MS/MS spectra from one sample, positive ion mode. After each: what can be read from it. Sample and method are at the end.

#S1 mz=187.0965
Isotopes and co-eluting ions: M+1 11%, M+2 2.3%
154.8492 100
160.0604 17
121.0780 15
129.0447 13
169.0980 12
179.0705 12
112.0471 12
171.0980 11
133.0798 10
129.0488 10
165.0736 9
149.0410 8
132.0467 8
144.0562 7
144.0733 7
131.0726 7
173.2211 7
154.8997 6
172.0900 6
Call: By mass alone: 144.0562 C8H6N3+, 129.0447 C8H5N2+. Observed at 363 s. CE 15.

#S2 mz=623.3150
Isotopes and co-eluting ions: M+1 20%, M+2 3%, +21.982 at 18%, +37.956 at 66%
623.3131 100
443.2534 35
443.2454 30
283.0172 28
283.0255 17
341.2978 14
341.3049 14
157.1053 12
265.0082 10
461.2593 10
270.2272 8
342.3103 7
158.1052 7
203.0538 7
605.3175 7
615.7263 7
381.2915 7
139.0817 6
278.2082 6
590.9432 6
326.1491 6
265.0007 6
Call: Losses from the precursor: C6H12O6 to 443.2534. Observed at 389 s. CE 15.

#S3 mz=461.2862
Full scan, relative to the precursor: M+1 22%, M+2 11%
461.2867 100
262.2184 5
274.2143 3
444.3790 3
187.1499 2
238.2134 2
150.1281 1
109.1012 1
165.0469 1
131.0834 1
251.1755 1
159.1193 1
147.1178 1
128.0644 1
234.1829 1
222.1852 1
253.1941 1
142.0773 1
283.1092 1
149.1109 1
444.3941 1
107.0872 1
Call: By mass alone: 150.1281 C10H16N+, 147.1178 C11H15+, 109.1012 C8H13+. Observed at 104 s. CE 15.

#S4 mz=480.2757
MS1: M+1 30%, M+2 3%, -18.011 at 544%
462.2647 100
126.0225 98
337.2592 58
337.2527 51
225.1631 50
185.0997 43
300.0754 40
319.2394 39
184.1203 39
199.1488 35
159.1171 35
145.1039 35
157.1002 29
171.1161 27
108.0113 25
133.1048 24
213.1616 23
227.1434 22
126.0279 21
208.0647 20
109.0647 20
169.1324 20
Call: The ion is C26H42NO5S+. This scan alone may not settle the call. Observed at 409 s. CE 15.

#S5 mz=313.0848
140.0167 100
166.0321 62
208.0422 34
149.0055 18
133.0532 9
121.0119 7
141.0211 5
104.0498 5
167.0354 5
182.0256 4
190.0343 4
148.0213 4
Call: [M+H]+ of C13H16N2O5S, probably Acetaminophen mercapturate, CC(=O)Nc1ccc(O)c(SCC(NC(C)=O)C(=O)O)c1. Class: Carboxylic acids and derivatives. The spectrum may be mixed. Observed at 362 s. CE 15.
Ranked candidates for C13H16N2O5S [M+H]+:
Acetaminophen mercapturate, CC(=O)Nc1ccc(O)c(SCC(NC(C)=O)C(=O)O)c1, p=77%
not listed, p=23%
Fragment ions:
104.0498: C7H6N+
121.0119: C7H5S+
140.0167: C6H6NOS+
148.0213: C8H6NS+
149.0055: C8H5OS+
166.0321: C8H8NOS+

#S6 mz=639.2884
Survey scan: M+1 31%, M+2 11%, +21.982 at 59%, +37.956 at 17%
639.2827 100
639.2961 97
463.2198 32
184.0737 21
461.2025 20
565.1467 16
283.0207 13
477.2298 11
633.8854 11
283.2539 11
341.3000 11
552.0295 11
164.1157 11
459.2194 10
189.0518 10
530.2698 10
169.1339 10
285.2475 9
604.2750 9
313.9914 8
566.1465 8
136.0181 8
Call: By mass alone: 169.1339 C9H17N2O+. Observed at 388 s. CE 15.

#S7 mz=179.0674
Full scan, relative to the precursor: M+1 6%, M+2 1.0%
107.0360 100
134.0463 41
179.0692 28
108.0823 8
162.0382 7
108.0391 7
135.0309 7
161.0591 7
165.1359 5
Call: C6H7N6O+; most likely C6H6N6O as [M+H]+. No structure assigned. This scan alone may not settle the call. Observed at 409 s. CE 15.
Fragment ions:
107.0360: C4H3N4+
134.0463: C5H4N5+
135.0309: C5H3N4O+
179.0692: C6H7N6O+ (precursor)

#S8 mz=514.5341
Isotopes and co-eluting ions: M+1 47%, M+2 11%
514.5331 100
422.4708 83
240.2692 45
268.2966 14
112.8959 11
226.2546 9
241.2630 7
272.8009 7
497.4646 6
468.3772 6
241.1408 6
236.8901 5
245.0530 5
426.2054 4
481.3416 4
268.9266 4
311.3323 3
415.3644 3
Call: Ion formula probably C36H68N+. This scan alone may not settle the call. Observed at 43 s. CE 15.

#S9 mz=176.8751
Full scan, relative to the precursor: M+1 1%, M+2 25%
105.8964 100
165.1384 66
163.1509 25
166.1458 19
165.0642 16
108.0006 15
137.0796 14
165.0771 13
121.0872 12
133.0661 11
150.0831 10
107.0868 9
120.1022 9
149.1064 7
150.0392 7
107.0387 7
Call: Unknown. Observed at 67 s. CE 15.

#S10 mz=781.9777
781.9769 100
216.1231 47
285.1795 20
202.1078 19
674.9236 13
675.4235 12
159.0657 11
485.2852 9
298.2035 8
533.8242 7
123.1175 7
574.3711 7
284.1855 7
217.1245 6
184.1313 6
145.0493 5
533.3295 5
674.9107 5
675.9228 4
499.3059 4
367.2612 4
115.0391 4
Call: By mass alone: 159.0657 C7H11O4+, 123.1175 C9H15+, 115.0391 C5H7O3+. The spectrum may be mixed. Observed at 73 s. CE 15.

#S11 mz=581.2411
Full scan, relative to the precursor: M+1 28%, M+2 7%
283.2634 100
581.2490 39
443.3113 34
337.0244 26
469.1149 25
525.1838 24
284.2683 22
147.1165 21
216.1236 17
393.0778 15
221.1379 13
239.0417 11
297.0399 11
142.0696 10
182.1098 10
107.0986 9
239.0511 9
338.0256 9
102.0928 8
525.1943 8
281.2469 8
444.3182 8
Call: By mass alone: 147.1165 C11H15+. Observed at 80 s. CE 15.

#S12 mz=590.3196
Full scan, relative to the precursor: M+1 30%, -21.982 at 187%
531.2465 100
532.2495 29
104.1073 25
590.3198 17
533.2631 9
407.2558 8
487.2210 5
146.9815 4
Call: The ion is C30H50NNaO7P+. Another ion of the same compound would help confirm this. Observed at 253 s. CE 15.

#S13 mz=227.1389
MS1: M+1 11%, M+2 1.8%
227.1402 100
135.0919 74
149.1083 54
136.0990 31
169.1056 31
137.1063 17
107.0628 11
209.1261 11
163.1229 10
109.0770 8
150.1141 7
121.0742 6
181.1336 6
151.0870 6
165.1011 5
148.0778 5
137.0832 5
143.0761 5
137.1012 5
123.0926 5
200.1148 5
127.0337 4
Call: Ion formula probably C11H19N2O3+. This spectrum alone may not be enough to confirm it. Observed at 343 s. CE 15.
Fragment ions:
109.0770: C6H9N2+
123.0926: C7H11N2+
135.0919: C8H11N2+
136.0990: C8H12N2+•
149.1083: C9H13N2+
151.0870: C8H11N2O+
163.1229: C10H15N2+
181.1336: C10H17N2O+
227.1402: C11H19N2O3+ (precursor)

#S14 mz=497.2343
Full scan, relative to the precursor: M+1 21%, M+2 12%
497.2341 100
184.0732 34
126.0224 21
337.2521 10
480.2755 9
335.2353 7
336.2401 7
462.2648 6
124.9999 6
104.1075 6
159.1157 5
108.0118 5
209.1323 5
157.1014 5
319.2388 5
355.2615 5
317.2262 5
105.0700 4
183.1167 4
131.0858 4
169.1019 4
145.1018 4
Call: By mass alone: 169.1019 C13H13+, 157.1014 C12H13+, 145.1018 C11H13+, 131.0858 C10H11+, 105.0700 C8H9+, 104.1075 C5H14NO+. Observed at 125 s. CE 15.

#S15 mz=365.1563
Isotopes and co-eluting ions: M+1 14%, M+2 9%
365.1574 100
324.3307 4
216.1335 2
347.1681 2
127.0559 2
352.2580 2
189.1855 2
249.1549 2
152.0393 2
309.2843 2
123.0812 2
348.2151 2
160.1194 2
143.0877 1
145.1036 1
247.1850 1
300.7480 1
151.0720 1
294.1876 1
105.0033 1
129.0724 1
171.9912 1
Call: By mass alone: 123.0812 C8H11O+. Observed at 123 s. CE 15.

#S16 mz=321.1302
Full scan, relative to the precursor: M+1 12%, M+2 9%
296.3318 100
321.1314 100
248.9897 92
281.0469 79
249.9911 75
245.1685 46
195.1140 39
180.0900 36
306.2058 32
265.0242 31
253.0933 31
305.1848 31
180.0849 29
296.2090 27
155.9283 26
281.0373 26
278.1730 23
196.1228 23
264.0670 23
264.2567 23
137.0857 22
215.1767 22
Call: Unknown. Observed at 186 s. CE 15.

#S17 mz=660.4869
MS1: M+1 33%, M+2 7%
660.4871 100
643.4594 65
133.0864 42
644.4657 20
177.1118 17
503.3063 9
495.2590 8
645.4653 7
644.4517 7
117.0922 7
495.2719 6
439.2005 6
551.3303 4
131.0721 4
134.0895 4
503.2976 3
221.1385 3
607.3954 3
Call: Ion formula probably C32H70NO12+. This spectrum alone may not be enough to confirm it. Observed at 92 s. CE 15.

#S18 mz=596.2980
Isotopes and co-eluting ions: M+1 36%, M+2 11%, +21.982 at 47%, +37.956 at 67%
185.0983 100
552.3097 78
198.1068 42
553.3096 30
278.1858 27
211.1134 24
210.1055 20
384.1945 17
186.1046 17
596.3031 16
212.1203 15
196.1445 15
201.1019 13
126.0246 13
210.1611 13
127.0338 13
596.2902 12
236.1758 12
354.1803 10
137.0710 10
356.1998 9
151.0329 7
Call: Losses from the precursor: CO2 to 552.3097. By mass alone: 137.0710 C7H9N2O+. Observed at 147 s. CE 15.

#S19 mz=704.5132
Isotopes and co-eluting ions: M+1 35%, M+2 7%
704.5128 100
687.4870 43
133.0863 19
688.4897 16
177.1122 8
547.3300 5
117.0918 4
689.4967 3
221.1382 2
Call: By mass alone: 133.0863 C6H13O3+, 117.0918 C6H13O2+. Observed at 91 s. CE 15.

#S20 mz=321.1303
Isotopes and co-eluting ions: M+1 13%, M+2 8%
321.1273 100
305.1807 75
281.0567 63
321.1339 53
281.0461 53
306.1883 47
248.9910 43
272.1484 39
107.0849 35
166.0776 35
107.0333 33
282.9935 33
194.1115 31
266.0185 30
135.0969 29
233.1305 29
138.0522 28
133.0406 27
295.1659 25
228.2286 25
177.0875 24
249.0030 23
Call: Unknown. Observed at 130 s. CE 15.

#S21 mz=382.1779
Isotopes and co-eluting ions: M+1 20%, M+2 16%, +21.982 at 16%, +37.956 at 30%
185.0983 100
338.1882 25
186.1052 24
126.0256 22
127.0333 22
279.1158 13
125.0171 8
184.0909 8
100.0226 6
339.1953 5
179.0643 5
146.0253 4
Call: Ranked ion formulas (unconfirmed): C18H28N3O4S+ (score 0.47, explains 67%). Observed at 362 s. CE 15.

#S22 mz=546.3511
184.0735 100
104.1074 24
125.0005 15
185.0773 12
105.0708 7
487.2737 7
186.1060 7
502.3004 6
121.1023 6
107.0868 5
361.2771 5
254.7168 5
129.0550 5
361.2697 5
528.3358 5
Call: Ion formula probably C26H54NNaO7P+. The spectrum may be mixed. Observed at 309 s. CE 15.
Fragment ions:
104.1074: C5H14NO+
105.0708: C8H9+
107.0868: C8H11+
121.1023: C9H13+
129.0550: C6H9O3+

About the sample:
Instrument: Waters SYNAPT G2-S
